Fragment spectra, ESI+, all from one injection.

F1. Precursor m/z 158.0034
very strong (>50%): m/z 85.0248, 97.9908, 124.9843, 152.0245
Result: Best ion formula, uncertain: C2H9NO3PS+. RT = 217 s

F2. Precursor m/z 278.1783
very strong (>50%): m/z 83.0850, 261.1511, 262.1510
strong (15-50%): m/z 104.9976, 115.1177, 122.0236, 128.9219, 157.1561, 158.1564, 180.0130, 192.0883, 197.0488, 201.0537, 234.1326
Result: Precursor loses NH3 to 261.1511. Small ions: 83.0850 C6H11+. RT = 223 s

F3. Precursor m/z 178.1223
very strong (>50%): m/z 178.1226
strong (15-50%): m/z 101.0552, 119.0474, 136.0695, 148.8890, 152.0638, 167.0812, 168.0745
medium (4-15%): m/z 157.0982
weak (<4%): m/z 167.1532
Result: Composition C11H16NO+; not identified further. This scan alone may not settle the call. Much of the strong signal is not assigned to this ion. RT = 228 s

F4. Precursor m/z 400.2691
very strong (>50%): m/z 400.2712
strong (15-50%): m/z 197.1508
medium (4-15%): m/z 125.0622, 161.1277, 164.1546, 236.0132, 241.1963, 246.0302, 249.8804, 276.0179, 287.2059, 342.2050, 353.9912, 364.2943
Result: Precursor loses HCl to 364.2943. RT = 229 s

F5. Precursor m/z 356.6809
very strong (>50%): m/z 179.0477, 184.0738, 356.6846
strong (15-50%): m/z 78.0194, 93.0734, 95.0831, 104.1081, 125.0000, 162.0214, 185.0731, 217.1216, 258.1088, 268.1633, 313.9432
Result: Small ions: 104.1081 C5H14NO+. Possible markers: 104.1081 (choline). RT = 233 s

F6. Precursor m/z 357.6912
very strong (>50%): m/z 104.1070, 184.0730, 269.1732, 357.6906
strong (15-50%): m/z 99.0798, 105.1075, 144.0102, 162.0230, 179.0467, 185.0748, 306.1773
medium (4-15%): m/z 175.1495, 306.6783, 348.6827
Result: Small ions: 104.1070 C5H14NO+. Possible markers: 104.1070 (choline). RT = 237 s

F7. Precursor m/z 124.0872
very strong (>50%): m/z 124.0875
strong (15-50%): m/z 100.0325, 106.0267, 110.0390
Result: Best ion formula, uncertain: C6H10N3+. This scan alone may not settle the call. RT = 244 s

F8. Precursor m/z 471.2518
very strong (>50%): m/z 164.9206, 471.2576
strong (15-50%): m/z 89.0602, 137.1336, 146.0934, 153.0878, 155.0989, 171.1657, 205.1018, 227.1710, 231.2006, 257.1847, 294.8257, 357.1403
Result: Small ions: 137.1336 C10H17+, 89.0602 C4H9O2+. Possible markers: 89.0602 (polyethylene glycol unit). RT = 249 s

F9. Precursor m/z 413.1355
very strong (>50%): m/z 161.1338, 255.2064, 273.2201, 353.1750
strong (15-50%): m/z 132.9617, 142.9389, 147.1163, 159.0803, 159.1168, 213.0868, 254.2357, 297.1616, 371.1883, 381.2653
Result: Small ions: 159.1168 C12H15+. RT = 251 s

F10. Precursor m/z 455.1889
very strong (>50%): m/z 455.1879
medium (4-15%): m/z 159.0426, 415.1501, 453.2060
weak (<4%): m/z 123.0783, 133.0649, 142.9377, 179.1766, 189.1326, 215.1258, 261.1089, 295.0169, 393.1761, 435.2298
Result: Composition C20H32NaO10+; not identified further. Another ion of the same compound would help confirm this. RT = 252 s

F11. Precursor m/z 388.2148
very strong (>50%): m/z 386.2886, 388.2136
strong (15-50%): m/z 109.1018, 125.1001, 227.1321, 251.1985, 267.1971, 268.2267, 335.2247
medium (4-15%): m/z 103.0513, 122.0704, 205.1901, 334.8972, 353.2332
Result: Best ion formula, uncertain: C19H34NO5S+. Another ion of the same compound would help confirm this. RT = 252 s

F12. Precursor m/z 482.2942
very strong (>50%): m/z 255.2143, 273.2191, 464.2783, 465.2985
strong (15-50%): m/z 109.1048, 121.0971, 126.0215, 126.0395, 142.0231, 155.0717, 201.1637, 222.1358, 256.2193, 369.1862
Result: Best ion formula, uncertain: C26H44NO5S+. Another ion of the same compound would help confirm this. RT = 266 s

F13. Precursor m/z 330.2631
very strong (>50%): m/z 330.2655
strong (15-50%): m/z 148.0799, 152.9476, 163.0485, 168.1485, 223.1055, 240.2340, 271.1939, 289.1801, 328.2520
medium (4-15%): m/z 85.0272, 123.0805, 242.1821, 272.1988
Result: Best ion formula, uncertain: C18H36NO4+. This scan alone may not settle the call. RT = 281 s

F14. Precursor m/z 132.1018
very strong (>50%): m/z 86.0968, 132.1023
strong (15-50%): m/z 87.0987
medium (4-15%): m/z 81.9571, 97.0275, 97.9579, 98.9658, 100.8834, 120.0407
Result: Likely formula C6H13NO2 ([M+H]+, ion C6H14NO2+). RT = 288 s

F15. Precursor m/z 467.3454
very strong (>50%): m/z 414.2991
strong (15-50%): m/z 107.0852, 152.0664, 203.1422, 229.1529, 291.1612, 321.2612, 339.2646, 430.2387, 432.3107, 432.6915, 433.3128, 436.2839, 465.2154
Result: Likely Glycoursodeoxycholic acid, CC(CCC(=O)NCC(=O)O)C1CCC2C3C(O)CC4CC(O)CCC4(C)C3CCC12C or a close isomer (C26H43NO5, [M+NH4]+). Likely class: Steroids and steroid derivatives. This scan alone may not settle the call. RT = 295 s.
Possible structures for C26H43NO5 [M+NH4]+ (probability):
glycodeoxycholic acid, CC(CCC(=O)NCC(=O)O)C1CCC2C3CCC4CC(O)CCC4(C)C3CC(O)C12C (0.30)
Glycohyodeoxycholic acid, CC(CCC(=O)NCC(=O)O)C1CCC2C3CC(O)C4CC(O)CCC4(C)C3CCC12C (0.14)
Glycoursodeoxycholic acid, CC(CCC(=O)NCC(=O)O)C1CCC2C3C(O)CC4CC(O)CCC4(C)C3CCC12C (0.04)
none of these (0.52)

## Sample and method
Organism: Homo sapiens
Mass spectrometer: maXis
Material: skin swab, Armpit
Treatment: common beauty products applied
Time: week 4
Clinical group: healthy
Method: C18 positive ESI, maXis Q-TOF
Data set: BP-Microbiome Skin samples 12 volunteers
